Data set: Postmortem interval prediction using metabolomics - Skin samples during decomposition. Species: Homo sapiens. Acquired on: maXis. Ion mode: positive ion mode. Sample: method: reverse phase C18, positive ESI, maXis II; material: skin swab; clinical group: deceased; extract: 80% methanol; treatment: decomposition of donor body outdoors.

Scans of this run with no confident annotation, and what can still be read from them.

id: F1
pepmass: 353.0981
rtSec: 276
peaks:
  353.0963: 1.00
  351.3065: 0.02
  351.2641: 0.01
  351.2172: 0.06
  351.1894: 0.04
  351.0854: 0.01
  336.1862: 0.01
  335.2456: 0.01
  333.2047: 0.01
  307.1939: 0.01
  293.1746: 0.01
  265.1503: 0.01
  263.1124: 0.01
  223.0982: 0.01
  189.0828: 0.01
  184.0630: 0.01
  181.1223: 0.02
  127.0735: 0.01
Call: Tentative composition C18H18NaO6+. This ion alone may not settle the call.

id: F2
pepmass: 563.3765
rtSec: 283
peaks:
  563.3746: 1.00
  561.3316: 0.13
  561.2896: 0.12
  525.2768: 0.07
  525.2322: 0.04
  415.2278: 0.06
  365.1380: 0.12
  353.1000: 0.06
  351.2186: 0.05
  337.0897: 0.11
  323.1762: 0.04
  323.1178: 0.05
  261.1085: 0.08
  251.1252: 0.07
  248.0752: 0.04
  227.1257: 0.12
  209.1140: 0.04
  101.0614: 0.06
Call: Low-mass fragments fit 101.0614 C5H9O2+.

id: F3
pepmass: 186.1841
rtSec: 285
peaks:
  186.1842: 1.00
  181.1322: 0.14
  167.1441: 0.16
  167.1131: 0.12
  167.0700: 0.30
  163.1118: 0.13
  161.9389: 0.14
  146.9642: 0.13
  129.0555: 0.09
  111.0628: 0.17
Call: Tentative composition C11H24NO+. This scan alone may not settle the call.

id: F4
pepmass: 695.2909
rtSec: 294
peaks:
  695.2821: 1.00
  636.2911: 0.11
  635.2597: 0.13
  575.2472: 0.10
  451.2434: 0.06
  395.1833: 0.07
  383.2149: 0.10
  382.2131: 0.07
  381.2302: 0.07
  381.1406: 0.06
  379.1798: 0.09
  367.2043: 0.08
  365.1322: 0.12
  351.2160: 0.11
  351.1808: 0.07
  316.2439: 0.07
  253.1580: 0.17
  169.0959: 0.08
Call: Tentative composition C32H48NaO15+. The call may need more than this one scan.
Peak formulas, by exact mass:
- 695.2821 = C32H48NaO15+ precursor
- 451.2434 = C26H36NaO5+
- 395.1833 = C22H28NaO5+
- 381.2302 = C21H33O6+

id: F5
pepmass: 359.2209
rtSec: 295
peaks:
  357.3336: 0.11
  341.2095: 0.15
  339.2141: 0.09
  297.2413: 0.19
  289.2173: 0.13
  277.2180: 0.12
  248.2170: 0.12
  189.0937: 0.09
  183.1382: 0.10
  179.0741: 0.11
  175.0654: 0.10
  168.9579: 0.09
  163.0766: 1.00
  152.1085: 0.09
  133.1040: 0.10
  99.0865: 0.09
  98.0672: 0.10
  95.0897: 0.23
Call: Tentative composition C22H31O4+.
Peak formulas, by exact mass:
- 341.2095 = C22H29O3+
- 289.2173 = C19H29O2+
- 277.2180 = C18H29O2+
- 183.1382 = C11H19O2+
- 163.0766 = C10H11O2+

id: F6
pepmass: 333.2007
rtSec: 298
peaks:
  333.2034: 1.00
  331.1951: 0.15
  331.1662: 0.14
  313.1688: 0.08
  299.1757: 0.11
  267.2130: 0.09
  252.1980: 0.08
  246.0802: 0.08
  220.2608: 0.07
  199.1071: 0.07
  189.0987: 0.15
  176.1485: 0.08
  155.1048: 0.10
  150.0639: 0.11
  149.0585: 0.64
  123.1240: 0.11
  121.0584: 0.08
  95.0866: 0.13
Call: Tentative composition C18H30NaO4+. This ion alone may not settle the call.

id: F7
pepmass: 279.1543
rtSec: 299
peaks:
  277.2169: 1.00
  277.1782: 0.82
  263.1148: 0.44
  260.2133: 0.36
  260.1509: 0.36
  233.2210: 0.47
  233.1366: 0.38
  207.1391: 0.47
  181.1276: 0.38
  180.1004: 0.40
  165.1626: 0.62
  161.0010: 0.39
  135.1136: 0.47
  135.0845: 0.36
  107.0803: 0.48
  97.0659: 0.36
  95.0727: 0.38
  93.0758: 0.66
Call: Low-mass fragments fit 107.0803 C3H11N2O2+.

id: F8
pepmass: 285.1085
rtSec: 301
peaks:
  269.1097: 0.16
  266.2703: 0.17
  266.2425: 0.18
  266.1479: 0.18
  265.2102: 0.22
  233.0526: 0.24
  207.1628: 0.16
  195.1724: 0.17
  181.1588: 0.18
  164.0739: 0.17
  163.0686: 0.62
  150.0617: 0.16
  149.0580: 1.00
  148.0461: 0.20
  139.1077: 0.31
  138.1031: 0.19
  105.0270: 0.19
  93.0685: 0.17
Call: Tentative composition C17H17O4+. This scan alone may not settle the call. Some main peaks are unassigned, so the spectrum may be mixed.
